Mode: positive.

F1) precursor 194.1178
58.0656	20	C3H8N+
107.0493	3	C7H7O+ (C4H9NO lost)
135.0440	58	C8H7O2+ (C3H9N lost)
136.0479	2
194.1175	100	precursor
ID: [M]+ of C11H16NO2; best candidate, uncertain: (4-carboxyphenyl)methyl-trimethylazanium, C[N+](C)(C)Cc1ccc(C(=O)O)cc1. Observed at 2.1 min.
Structure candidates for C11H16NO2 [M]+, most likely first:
  (4-carboxyphenyl)methyl-trimethylazanium, C[N+](C)(C)Cc1ccc(C(=O)O)cc1 (58%)
  (3-carboxyphenyl)methyl-trimethylazanium, C[N+](C)(C)Cc1cccc(C(=O)O)c1 (6%)
  something else (36%)

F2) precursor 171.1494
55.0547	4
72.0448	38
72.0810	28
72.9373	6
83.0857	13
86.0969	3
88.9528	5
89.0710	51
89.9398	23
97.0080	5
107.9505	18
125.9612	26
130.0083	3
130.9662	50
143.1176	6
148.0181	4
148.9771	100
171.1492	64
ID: Ion formula probably C9H19N2O+. Some main peaks are unassigned, so the spectrum may be mixed. Observed at 2.1 min.

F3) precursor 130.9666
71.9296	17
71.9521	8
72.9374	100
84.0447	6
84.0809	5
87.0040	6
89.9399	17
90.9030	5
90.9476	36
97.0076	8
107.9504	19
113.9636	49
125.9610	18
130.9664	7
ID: Reads as inorganic or metal-containing ion. Observed at 2.2 min.

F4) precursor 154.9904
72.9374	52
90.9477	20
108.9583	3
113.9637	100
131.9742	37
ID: Reads as inorganic or metal-containing ion. Observed at 2.2 min.

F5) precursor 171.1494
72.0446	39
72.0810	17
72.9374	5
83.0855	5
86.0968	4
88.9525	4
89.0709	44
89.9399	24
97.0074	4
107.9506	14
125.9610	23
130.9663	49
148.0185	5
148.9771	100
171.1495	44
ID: Ion formula probably C9H19N2O+. Some main peaks are unassigned, so the spectrum may be mixed. Observed at 2.3 min.

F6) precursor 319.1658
52.0061	2
55.0548	3	C4H7+
74.9111	2
84.0811	3	C5H10N+
101.0594	3	C5H9O2+
170.0216	3
219.1132	30	C12H15N2O2+
319.1651	100	precursor
ID: Likely formula C17H22N2O4 ([M+H]+, ion C17H23N2O4+). A better scan would help confirm this. Observed at 2.4 min.

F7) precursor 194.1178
58.0656	15	C3H8N+
71.9522	3
107.0491	3	C7H7O+ (C4H9NO lost)
111.9681	2
133.1011	2
135.0439	64	C8H7O2+ (C3H9N lost)
136.0480	2
194.1175	100	precursor
ID: [M]+ of C11H16NO2; best candidate, uncertain: (4-carboxyphenyl)methyl-trimethylazanium, C[N+](C)(C)Cc1ccc(C(=O)O)cc1. Observed at 2.5 min.
Structure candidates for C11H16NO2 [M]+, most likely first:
  (4-carboxyphenyl)methyl-trimethylazanium, C[N+](C)(C)Cc1ccc(C(=O)O)cc1 (57%)
  (3-carboxyphenyl)methyl-trimethylazanium, C[N+](C)(C)Cc1cccc(C(=O)O)c1 (6%)
  something else (37%)

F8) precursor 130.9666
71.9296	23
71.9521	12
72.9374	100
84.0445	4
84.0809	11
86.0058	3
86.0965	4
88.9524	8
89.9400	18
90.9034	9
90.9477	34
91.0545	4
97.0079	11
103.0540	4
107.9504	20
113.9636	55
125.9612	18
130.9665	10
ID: Reads as inorganic or metal-containing ion. Observed at 2.5 min.

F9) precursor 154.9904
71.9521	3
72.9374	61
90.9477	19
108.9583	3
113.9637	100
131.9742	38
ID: Reads as inorganic or metal-containing ion. Observed at 2.6 min.

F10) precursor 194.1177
58.0655	18	C3H8N+
71.9521	5
107.0488	3	C7H7O+ (C4H9NO lost)
111.9685	2
112.9781	2
133.1010	9	C10H13+ (CH3NO2 lost)
134.1047	2
135.0440	58	C8H7O2+ (C3H9N lost)
194.1173	100	precursor
ID: [M]+ of C11H16NO2; best candidate, uncertain: (4-carboxyphenyl)methyl-trimethylazanium, C[N+](C)(C)Cc1ccc(C(=O)O)cc1. Observed at 2.6 min.
Structure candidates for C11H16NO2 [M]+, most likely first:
  (4-carboxyphenyl)methyl-trimethylazanium, C[N+](C)(C)Cc1ccc(C(=O)O)cc1 (57%)
  (3-carboxyphenyl)methyl-trimethylazanium, C[N+](C)(C)Cc1cccc(C(=O)O)c1 (6%)
  something else (37%)

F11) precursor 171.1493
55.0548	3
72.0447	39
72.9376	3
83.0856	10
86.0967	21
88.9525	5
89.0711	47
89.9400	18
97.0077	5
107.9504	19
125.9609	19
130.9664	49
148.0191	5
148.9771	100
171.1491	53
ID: Ion formula probably C9H19N2O+. Some main peaks are unassigned, so the spectrum may be mixed. Observed at 2.8 min.

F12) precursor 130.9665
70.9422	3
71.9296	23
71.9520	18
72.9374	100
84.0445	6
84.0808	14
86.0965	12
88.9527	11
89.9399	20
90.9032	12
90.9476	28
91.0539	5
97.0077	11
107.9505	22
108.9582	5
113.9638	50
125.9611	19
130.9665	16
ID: Reads as inorganic or metal-containing ion. Observed at 2.9 min.

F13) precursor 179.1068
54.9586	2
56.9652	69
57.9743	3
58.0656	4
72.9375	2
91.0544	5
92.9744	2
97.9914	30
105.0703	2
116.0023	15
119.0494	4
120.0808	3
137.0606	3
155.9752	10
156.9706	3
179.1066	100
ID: The ion is C11H15O2+. A better scan would help confirm this. Observed at 2.9 min.

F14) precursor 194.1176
58.0656	18	C3H8N+
71.9521	8
98.0601	2
111.9683	2
130.9890	2
135.0440	58	C8H7O2+ (C3H9N lost)
136.0475	2
138.1279	7	C9H16N+ (C2O2 lost)
166.1224	3	C10H16NO+ (CO lost)
194.1175	100	precursor
ID: [M]+ of C11H16NO2; best candidate, uncertain: (4-carboxyphenyl)methyl-trimethylazanium, C[N+](C)(C)Cc1ccc(C(=O)O)cc1. Observed at 3.0 min.
Structure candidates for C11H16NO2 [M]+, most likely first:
  (4-carboxyphenyl)methyl-trimethylazanium, C[N+](C)(C)Cc1ccc(C(=O)O)cc1 (55%)
  (3-carboxyphenyl)methyl-trimethylazanium, C[N+](C)(C)Cc1cccc(C(=O)O)c1 (6%)
  something else (39%)

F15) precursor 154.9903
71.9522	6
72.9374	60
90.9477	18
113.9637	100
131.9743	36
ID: Reads as inorganic or metal-containing ion. Observed at 3.0 min.

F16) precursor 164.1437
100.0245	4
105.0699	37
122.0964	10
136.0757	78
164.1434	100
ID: The ion is C11H18N+. A better scan would help confirm this. Observed at 3.1 min.

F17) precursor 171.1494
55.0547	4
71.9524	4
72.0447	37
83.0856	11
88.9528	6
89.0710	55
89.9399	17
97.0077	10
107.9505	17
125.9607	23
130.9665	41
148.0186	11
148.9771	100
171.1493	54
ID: Ion formula probably C9H19N2O+. Some main peaks are unassigned, so the spectrum may be mixed. Observed at 3.1 min.

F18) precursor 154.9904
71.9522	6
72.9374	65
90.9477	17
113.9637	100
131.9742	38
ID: Reads as inorganic or metal-containing ion. Observed at 3.2 min.

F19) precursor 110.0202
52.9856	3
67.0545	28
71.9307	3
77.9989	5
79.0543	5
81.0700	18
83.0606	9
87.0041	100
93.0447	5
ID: Likely magnesium adduct ion: MgC2H4N3O+. A better scan would help confirm this. Observed at 3.2 min.

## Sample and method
Species: Rattus
Mass spectrometer: Q Exactive
Preparation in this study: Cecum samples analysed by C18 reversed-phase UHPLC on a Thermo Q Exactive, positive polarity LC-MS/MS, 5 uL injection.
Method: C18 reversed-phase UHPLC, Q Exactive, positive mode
Material: cecum
Data set: SEED - Rat Cecum
Keywords: SEED, CMI, rat, cecum
Accession: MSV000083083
